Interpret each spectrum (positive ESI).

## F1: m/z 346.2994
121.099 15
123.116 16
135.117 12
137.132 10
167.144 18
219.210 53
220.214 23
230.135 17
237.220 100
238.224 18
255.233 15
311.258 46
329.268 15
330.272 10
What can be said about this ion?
Ion C19H40NO4+, likely [M+NH4]+ of C19H36O4; structure open. Confidence 0.96. RT = 406 s.
Peak assignments: 121.099 C9H13+; 123.116 C9H15+; 135.117 C10H15+; 137.132 C10H17+; 219.210 C16H27+; 237.220 C16H29O+; 255.233 C16H31O2+ (C3H9NO2 lost); 311.258 C19H35O3+ (H2O + NH3 lost); 329.268 C19H37O4+ (NH3 lost)

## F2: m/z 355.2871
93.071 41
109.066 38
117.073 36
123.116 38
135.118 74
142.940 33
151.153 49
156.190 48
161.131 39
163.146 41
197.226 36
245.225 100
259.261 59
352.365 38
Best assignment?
A weak lead: MG 18:2, C21H38O4, [M+H]+. Confidence 0.60. RT = 409 s.
Peak assignments: 93.071 C7H9+; 109.066 C7H9O+; 123.116 C9H15+; 135.118 C10H15+; 161.131 C12H17+; 163.146 C12H19+; 197.226 C14H29+; 245.225 C18H29+; 259.261 C16H35O2+ (C5H4O2 lost)

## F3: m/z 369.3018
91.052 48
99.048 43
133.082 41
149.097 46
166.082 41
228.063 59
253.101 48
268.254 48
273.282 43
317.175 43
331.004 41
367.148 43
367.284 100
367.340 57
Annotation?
Ion formula probably C22H41O4+. This scan alone may not settle the call. RT = 443 s

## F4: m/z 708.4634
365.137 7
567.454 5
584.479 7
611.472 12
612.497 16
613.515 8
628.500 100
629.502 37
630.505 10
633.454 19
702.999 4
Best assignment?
Ion formula probably C34H71KNO11+. Another ion of the same compound would help confirm this. RT = 453 s

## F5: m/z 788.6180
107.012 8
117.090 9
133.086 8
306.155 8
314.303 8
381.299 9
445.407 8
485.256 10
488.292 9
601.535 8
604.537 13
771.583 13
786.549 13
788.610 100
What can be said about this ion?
Ion formula probably C44H87NO8P+. This scan alone may not settle the call. Confidence 0.72. RT = 470 s.
Peak assignments: 117.090 C6H13O2+; 314.303 C19H40NO2+; 381.299 C23H41O4+; 445.407 C30H53O2+; 771.583 C44H84O8P+ (NH3 lost); 788.610 precursor

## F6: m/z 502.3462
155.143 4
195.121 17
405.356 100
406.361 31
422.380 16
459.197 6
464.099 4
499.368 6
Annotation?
Tentatively CCCCCCCCCCCCCCCOCCOCCOCCOCCOS(=O)(=O)O or a related isomer (C23H48O8S, [M+NH4]+). Confidence 0.50. RT = 478 s.
Peak assignments: 155.143 C10H19O+; 405.356 C23H49O5+ (H3NO3S lost)
Ranked candidates for C23H48O8S [M+NH4]+: CCCCCCCCCCCCCCCOCCOCCOCCOCCOS(=O)(=O)O, p=0.50; other, p=0.50

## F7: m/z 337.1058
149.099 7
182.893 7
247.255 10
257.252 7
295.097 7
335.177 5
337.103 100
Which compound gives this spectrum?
Composition C18H18NaO5+; not identified further. Another ion of the same compound would help confirm this. RT = 489 s

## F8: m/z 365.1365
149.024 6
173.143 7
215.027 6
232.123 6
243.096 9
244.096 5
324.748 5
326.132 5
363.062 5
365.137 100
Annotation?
Ion formula probably C20H22NaO5+. Another ion of the same compound would help confirm this. RT = 496 s

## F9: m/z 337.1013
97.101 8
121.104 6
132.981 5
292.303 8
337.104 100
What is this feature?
Composition C18H18NaO5+; not identified further. Another ion of the same compound would help confirm this. RT = 517 s

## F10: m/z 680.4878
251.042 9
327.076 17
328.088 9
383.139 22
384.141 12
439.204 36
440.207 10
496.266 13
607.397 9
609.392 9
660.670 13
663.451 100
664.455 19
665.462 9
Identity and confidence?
[M+NH4]+ of C42H63O4P, probably Tris(2,4-di-tert-butylphenyl)phosphate, CC(C)(C)c1ccc(OP(=O)(Oc2ccc(C(C)(C)C)cc2C(C)(C)C)Oc2ccc(C(C)(C)C)cc2C(C)(C)C)c(C(C)(C)C)c1. Confidence 0.80. RT = 519 s.
Peak assignments: 383.139 C22H24O4P+; 439.204 C26H32O4P+; 663.451 C42H64O4P+ (NH3 lost)
Ranked candidates for C42H63O4P [M+NH4]+: Tris(2,4-di-tert-butylphenyl)phosphate, CC(C)(C)c1ccc(OP(=O)(Oc2ccc(C(C)(C)C)cc2C(C)(C)C)Oc2ccc(C(C)(C)C)cc2C(C)(C)C)c(C(C)(C)C)c1, p=0.80; other, p=0.20

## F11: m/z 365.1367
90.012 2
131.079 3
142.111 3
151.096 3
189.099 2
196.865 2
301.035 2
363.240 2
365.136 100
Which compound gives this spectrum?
Ion formula probably C20H22NaO5+. This scan alone may not settle the call. RT = 525 s

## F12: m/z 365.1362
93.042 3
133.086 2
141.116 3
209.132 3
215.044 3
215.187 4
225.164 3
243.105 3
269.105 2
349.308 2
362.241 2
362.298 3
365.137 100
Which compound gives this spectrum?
Ion formula probably C20H22NaO5+. This scan alone may not settle the call. RT = 563 s

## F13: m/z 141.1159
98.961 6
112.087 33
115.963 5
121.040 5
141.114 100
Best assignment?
Ion C6H13N4+, likely [M+H]+ of C6H12N4; structure open. Confidence 0.87. RT = 579 s.
Peak assignments: 112.087 C5H10N3+ (CH3N lost); 141.114 precursor
Ranked candidates for C6H12N4 [M+H]+: Methenamine, C1N2CN3CN1CN(C2)C3, p=0.18; other, p=0.82

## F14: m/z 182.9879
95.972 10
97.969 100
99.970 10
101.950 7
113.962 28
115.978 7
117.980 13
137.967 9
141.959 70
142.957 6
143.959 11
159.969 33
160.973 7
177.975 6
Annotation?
Likely inorganic or metal-containing ion. Confidence 0.80. RT = 599 s

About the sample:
Species: Homo sapiens
Mass spectrometer: maXis
Sample metadata: material: skin swab
Data set: Topobiographical molecular analysis of human skin
